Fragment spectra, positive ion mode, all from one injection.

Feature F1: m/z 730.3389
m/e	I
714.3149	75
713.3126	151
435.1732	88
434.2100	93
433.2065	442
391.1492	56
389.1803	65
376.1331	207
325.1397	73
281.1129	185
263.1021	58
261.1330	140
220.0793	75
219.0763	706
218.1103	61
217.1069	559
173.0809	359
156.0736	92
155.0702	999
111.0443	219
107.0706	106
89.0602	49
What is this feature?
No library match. No formula scored well. Losses from the precursor: NH3 to 713.3126. RT = 4.9 min

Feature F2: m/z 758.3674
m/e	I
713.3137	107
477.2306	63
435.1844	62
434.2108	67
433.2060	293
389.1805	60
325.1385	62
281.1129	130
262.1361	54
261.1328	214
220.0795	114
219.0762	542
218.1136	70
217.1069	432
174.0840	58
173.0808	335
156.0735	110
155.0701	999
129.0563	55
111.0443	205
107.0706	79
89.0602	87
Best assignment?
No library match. Ranked ion formulas (unconfirmed): C43H56N3O5S2+ (100% of fragment height). Losses from the precursor: C2H7N to 713.3137. By mass alone: 89.0602 C4H9O2+. RT = 4.9 min

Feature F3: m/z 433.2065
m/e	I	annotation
433.2064	311	precursor
390.1837	19
389.1801	79	C18H29O9+ loss of C2H4O
345.1537	22
261.1329	21
218.1100	20
217.1068	161	C10H17O5+
199.0966	19
174.0841	22
173.0807	215
156.0735	100
155.0701	999
137.0596	13
129.0547	36
127.0754	44	C7H11O2+
113.0599	21
112.0476	11
111.0443	156	C6H7O2+
101.0601	20
89.0238	12
83.0861	15
83.0497	66	C5H7O+
Identity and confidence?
[M+H]+ of C20H32O10; best candidate, uncertain: 1,4,7,14,17,20-hexaoxacyclohexacosane-8,13,21,26-tetrone, O=C1CCCCC(=O)OCCOCCOC(=O)CCCCC(=O)OCCOCCO1. Likely class: Carboxylic acids and derivatives. RT = 4.9 min.
Chance of each structure for C20H32O10 [M+H]+: 1,4,7,14,17,20-hexaoxacyclohexacosane-8,13,21,26-tetrone, O=C1CCCCC(=O)OCCOCCOC(=O)CCCCC(=O)OCCOCCO1 0.67 | not listed 0.33

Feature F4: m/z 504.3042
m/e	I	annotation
263.1126	27
252.1143	20
251.1126	92
208.0871	20
207.0865	132	C8H15O6+
193.0711	17
191.0731	49
181.0710	60	C6H13O6+
179.0733	20
167.0553	25
163.0601	21
159.1015	34
155.0702	21
148.1047	23
147.1014	251	C7H15O3+
147.0470	57
135.0473	24
115.0755	35
104.0790	59
103.0757	999	C5H11O2+
95.0163	26
87.0444	18
What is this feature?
Best ion formula, uncertain: C27H42N3O6+. The call may need more than this one scan. RT = 5.0 min

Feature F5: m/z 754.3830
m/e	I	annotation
738.3615	85
737.3577	192	C34H57O17+ loss of NH3
693.3326	40
649.3060	33
605.2802	38
433.2065	85	C20H33O10+
389.1801	48
261.1329	72	C12H21O6+
218.1104	33
217.1068	305	C10H17O5+
199.0964	36
174.0840	23
173.0807	312
156.0735	83
155.0701	999
137.0596	27
129.0547	46	C6H9O3+
127.0755	37
113.0599	46	C6H9O2+
111.0443	138	C6H7O2+
89.0602	49	C4H9O2+
83.0497	52	C5H7O+
Annotation?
Ion C34H60NO17+, likely [M+NH4]+ of C34H56O17; structure open. RT = 5.0 min

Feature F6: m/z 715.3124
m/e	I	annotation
715.3140	999	precursor
344.1296	11
285.1481	11
241.1219	45
223.1115	19
219.0764	12
217.1067	17
197.0960	146
195.0809	11
193.1002	14
177.1122	19	C8H17O4+
173.0808	17
169.1010	25
167.0876	10	C13H11+
156.0738	10
155.0701	58
133.0859	65	C6H13O3+
131.0719	9	C6H11O3+
114.0914	15
111.0443	17	C6H7O2+
89.0602	105	C4H9O2+
87.0445	24	C4H7O2+
Annotation?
Ion C32H52NaO16+, likely [M+Na]+ of C32H52O16; structure open. Likely class: Carboxylic acids and derivatives. Another ion of the same compound would help confirm this. RT = 5.0 min

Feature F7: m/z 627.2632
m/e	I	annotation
627.2617	999	precursor
285.1481	13
241.1219	56
223.1115	19
219.0766	13
217.1070	25
198.0991	11
197.0959	140
195.0807	13
193.0972	20
179.0851	19
177.1123	21	C8H17O4+
173.0832	22
169.1033	23	C13H13+
158.1172	15
155.0701	57
149.0711	14
133.0859	74	C6H13O3+
114.0914	25
111.0443	16	C6H7O2+
89.0602	119	C4H9O2+
87.0445	22	C4H7O2+
Best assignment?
Best ion formula, uncertain: C28H44NaO14+. Another ion of the same compound would help confirm this. RT = 5.0 min

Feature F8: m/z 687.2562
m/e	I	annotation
687.2611	999	precursor
434.2181	21
433.2063	53	C20H33O10+
365.1711	37
261.1338	38	C12H21O6+
259.1115	40
219.0765	44	C11H16KO2+
217.1068	149	C10H17O5+
199.0997	22
193.0972	63	C10H18KO+
173.0808	144
158.1174	116
156.0733	32
155.0701	375
149.0709	83
129.0547	45	C6H9O3+
123.0933	38
114.0916	100
111.0443	120	C6H7O2+
103.0757	98	C5H11O2+
89.0604	36	C4H9O2+
83.0496	40	C5H7O+
Identity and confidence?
Best ion formula, uncertain: C30H48KO15+. Another ion of the same compound would help confirm this. RT = 5.0 min

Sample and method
Sample origin: Homo sapiens
MS platform: Q Exactive
Study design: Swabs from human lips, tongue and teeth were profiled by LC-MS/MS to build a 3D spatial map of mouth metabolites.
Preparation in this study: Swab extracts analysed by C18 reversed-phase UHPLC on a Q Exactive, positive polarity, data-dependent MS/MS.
Material: mouth swab
Method: C18 RP-UHPLC, Q Exactive, positive mode
Title: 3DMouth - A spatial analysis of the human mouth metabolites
Tags: Human, Swab, Mouth, Teeth
